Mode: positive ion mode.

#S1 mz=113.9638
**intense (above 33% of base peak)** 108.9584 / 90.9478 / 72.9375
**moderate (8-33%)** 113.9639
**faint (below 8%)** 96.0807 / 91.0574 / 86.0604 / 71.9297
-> Probably not a sample metabolite as such: iron adduct ion, FeC2H4NO+. (p = 0.97). Elutes at 5.4 min.

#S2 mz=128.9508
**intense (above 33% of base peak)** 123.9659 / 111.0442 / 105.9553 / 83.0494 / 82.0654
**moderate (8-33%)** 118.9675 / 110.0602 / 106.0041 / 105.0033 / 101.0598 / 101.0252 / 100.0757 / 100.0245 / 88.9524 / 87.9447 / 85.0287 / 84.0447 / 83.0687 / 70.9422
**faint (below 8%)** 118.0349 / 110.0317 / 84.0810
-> Formula: undetermined. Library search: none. Elutes at 5.4 min.

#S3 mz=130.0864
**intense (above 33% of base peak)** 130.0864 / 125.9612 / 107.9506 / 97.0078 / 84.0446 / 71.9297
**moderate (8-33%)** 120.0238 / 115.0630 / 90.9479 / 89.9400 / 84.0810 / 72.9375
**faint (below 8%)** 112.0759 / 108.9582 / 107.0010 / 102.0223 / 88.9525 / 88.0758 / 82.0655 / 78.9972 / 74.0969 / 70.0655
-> C6H12NO2+; most likely C6H11NO2 as [M+H]+. No structure assigned. Much of the strong signal is not assigned to this ion. Elutes at 5.5 min.

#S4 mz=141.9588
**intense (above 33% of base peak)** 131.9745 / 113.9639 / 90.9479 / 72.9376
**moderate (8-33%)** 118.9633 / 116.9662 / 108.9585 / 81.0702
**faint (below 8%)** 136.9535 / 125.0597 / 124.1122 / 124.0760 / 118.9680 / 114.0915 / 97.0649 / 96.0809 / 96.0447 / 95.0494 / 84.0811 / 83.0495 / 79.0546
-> Likely inorganic or metal-containing ion. (p = 0.80). Elutes at 5.5 min.

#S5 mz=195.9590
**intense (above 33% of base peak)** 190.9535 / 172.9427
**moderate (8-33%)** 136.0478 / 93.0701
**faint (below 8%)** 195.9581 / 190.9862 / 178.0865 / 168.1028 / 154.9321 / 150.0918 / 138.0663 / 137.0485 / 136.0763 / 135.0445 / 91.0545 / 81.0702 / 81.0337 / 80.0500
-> Formula: undetermined. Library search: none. Elutes at 5.5 min.

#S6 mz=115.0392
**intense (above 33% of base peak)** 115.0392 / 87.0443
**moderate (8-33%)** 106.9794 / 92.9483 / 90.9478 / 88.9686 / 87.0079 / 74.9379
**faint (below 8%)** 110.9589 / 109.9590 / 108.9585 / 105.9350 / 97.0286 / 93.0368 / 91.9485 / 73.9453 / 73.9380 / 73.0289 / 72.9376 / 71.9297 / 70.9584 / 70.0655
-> Precursor loses H2O to 97.0286, CO to 87.0443, C2H4 to 87.0079. Fragments with one fitting formula: 97.0286 C5H5O2+, 87.0443 C4H7O2+, 87.0079 C3H3O3+, 73.0289 C3H5O2+. Formula: undetermined. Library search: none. Elutes at 5.5 min.

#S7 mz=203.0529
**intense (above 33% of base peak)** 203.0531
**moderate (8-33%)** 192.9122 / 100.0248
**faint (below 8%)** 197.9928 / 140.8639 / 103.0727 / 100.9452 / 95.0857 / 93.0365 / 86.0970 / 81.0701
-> Ion formula probably C6H12NaO6+. This ion alone may not settle the call. Elutes at 5.5 min.

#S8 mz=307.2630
**intense (above 33% of base peak)** 109.1015 [C8H13+] / 95.0858 [C7H11+] / 81.0703 [C6H9+]
**moderate (8-33%)** 307.2632 [precursor] / 261.2220 [C18H29O+ (C2H6O lost)] / 243.2113 [C18H27+ (C2H8O2 lost)] / 173.1333 / 137.1329 [C10H17+] / 135.1170 [C10H15+] / 131.0859 [C10H11+] / 123.1171 [C9H15+] / 121.1015 [C9H13+] / 107.0858 [C8H11+] / 93.0701 [C7H9+] / 79.0546 [C6H7+]
**faint (below 8%)** 187.1484 / 159.1176 [C12H15+] / 149.1330 [C11H17+] / 147.1174 [C11H15+] / 145.1015 [C11H13+] / 133.1015 [C10H13+] / 83.0859 [C6H11+]
-> C20H35O2+; most likely C20H34O2 as [M+H]+. No structure assigned. Class: Fatty Acyls. (p = 0.97). Elutes at 5.5 min.

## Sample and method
Source: Solanum lycopersicum
Acquired on: Q Exactive
Extract: moist swab (50% ethanol)
Method: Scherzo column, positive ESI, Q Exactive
Material: Surface
Data set: Tomato Endophyte Positive Mode
Keywords: Tomato, Endophyte
Accession: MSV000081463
